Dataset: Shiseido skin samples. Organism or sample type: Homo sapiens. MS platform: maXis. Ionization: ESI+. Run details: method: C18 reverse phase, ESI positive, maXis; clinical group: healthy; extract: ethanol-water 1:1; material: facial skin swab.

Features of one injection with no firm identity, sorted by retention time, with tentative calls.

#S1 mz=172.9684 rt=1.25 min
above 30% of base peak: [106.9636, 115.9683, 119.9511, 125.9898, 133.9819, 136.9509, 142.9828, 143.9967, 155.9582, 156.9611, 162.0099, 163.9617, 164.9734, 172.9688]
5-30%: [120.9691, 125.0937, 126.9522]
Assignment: Reads as inorganic or metal-containing ion. A better scan would help confirm this. Estimated probability 0.78.

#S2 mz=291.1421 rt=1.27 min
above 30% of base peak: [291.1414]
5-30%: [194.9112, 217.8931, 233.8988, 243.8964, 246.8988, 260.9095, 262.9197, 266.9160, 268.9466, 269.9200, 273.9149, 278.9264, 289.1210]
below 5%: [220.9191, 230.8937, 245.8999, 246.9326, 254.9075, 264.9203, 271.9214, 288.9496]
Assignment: Ion formula C11H24NaO7+; adduct and structure open. This ion alone may not settle the call.

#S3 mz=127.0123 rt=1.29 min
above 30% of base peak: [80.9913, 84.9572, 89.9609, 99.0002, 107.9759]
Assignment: Reads as inorganic or metal-containing ion. Estimated probability 0.80.

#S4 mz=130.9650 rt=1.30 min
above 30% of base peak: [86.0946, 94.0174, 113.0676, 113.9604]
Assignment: Reads as inorganic or metal-containing ion. A better scan would help confirm this. Estimated probability 0.76.

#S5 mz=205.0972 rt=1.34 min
above 30% of base peak: [188.0693 [C11H10NO2+ (NH3 lost)]]
5-30%: [100.0661, 118.0663 [C8H8N+ (piece *c1c[nH]c2ccccc12)], 130.0636 [C9H8N+ indolylmethyl (quinolinium)], 132.0790, 134.9654, 145.0818, 146.0589 [C9H8NO+ (C2H5NO lost)], 170.0589 [C11H8NO+ (H2O + NH3 lost)], 172.9688, 174.9847, 189.0777, 205.0939]
below 5%: [152.9545, 186.9337]
Assignment: Likely Tryptophan, NC(Cc1c[nH]c2ccccc12)C(=O)O (C11H12N2O2, [M+H]+). Class: Indoles and derivatives. Estimated probability 0.80.
Candidates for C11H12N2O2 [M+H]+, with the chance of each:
0.80 Tryptophan, NC(Cc1c[nH]c2ccccc12)C(=O)O
0.20 none of these

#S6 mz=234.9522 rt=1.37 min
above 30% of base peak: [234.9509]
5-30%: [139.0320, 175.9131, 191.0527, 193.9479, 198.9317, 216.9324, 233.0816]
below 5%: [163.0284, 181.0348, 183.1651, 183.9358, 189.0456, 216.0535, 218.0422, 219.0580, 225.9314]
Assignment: Reads as inorganic or metal-containing ion. A better scan would help confirm this. Estimated probability 0.78.

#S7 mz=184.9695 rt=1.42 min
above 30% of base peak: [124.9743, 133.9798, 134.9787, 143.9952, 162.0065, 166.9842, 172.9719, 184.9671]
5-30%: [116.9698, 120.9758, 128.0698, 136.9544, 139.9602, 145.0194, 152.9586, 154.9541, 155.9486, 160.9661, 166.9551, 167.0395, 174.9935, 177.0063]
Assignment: Reads as inorganic or metal-containing ion. A better scan would help confirm this. Estimated probability 0.78.

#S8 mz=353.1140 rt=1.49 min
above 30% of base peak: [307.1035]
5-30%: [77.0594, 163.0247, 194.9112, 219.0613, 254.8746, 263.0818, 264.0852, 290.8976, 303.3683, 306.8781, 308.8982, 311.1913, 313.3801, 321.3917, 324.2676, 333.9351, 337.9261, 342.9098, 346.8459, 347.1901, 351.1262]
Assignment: Best ion formula, uncertain: C19H17N2O5+. A better scan would help confirm this.
